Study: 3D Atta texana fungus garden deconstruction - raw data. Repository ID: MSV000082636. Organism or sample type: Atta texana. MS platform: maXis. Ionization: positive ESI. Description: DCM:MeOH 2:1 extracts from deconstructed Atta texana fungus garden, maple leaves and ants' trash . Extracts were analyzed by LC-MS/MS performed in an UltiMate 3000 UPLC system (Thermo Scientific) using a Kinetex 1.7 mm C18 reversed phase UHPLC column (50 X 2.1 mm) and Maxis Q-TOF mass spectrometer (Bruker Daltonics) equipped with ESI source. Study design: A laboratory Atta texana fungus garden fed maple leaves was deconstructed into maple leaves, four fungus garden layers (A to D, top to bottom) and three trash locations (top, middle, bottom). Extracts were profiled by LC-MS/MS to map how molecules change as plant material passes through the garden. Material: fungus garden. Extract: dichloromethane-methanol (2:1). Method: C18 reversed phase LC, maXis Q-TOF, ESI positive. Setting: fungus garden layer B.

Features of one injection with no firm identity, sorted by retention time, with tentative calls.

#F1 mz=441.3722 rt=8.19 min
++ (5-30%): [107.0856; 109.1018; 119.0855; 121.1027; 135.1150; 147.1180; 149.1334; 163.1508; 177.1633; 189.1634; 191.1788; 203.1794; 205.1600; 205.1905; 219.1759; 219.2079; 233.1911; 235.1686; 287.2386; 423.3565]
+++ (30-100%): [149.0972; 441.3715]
Composition C30H49O2+; not identified further.

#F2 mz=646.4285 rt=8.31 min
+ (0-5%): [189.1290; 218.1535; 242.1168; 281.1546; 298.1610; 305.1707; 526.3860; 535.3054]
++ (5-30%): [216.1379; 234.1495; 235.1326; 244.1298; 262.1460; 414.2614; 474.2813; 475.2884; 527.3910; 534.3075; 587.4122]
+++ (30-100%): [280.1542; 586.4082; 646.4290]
Tentative composition C35H61NNaO8+.
Assigned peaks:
  646.4290: precursor
  586.4082: C33H57NNaO6+
  475.2884: C25H42NNaO6+•
  474.2813: C25H41NNaO6+
  414.2614: C23H37NNaO4+
  305.1707: C16H26NaO4+
  298.1610: C13H25NNaO5+
  280.1542: C15H22NO4+
  244.1298: C13H19NNaO2+
  242.1168: C15H16NO2+
  235.1326: C14H19O3+
  234.1495: C14H20NO2+
  218.1535: C14H20NO+
  216.1379: C14H18NO+

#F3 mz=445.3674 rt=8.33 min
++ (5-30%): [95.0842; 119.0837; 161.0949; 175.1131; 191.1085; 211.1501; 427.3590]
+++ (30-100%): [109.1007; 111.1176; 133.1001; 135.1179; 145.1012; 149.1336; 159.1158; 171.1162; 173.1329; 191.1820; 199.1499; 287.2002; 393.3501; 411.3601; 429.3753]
Composition C29H49O3+; not identified further. A better scan would help confirm this.

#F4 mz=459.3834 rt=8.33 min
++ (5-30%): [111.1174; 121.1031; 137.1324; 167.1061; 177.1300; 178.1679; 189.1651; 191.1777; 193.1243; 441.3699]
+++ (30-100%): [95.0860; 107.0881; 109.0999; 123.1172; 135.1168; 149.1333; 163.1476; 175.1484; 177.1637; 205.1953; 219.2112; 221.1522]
Ion C30H51O3+, likely [M+H]+ of C30H50O3; structure open.
Assigned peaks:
  219.2112: C16H27+
  205.1953: C15H25+
  177.1637: C13H21+
  175.1484: C13H19+
  167.1061: C10H15O2+
  163.1476: C12H19+
  149.1333: C11H17+
  137.1324: C10H17+
  135.1168: C10H15+
  123.1172: C9H15+
  111.1174: C8H15+
  95.0860: C7H11+

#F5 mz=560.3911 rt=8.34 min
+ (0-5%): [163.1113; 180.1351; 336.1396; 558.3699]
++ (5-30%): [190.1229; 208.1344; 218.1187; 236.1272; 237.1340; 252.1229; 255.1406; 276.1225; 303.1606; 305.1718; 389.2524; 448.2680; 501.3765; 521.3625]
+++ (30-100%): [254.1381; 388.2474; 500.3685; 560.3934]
Ion C31H55NNaO6+, likely [M+Na]+ of C31H55NO6; structure open.
Assigned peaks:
  560.3934: precursor
  501.3765: C29H52NNaO4+•
  500.3685: C29H51NNaO4+
  448.2680: C23H39NNaO6+
  388.2474: C21H35NNaO4+
  305.1718: C16H26NaO4+
  276.1225: C15H18NO4+
  254.1381: C13H20NO4+
  252.1229: C13H18NO4+
  237.1340: C10H21O6+
  236.1272: C13H18NO3+
  190.1229: C12H16NO+
  180.1351: C9H19NNaO+
  163.1113: C11H15O+

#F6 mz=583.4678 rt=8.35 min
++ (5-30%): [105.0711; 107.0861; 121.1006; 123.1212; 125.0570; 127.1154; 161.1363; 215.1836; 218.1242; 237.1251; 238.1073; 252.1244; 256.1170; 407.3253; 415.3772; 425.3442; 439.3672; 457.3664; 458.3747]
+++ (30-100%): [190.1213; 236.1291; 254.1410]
Low-mass fragments fit 121.1006 C9H13+, 107.0861 C8H11+.

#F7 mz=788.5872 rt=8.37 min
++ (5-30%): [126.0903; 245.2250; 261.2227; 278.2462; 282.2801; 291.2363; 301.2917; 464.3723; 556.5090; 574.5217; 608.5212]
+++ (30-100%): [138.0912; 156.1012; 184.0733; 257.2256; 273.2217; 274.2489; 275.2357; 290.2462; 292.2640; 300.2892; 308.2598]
Low-mass fragments fit 138.0912 C8H12NO+.

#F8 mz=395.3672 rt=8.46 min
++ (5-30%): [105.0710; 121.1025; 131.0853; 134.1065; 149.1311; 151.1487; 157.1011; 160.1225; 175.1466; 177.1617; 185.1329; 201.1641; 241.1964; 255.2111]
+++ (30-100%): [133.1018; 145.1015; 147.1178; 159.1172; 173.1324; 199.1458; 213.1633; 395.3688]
Tentative composition C29H47+. Class: Steroids and steroid derivatives.
Chance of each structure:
  0.19 Ikshusterol, CCC(CCC(C)C1CCC2C3C(O)C=C4CC(O)CCC4(C)C3CCC12C)C(C)C as [M+H-2H2O]+
  0.04 Stigmast-4-ene-3,6-diol, CCC(CCC(C)C1CCC2C3CC(O)C4=CC(O)CCC4(C)C3CCC12C)C(C)C as [M+H-2H2O]+
  0.04 CCC(CCC(C)C1CCC2C3C=CC4=CC=CCC4(C)C3CCC12C)C(C)C as [M+H]+
  0.73 none of these
Assigned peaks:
  395.3688: precursor
  255.2111: C19H27+
  213.1633: C16H21+
  201.1641: C15H21+
  185.1329: C14H17+
  173.1324: C13H17+
  159.1172: C12H15+
  157.1011: C12H13+
  151.1487: C11H19+
  145.1015: C11H13+
  133.1018: C10H13+
  131.0853: C10H11+
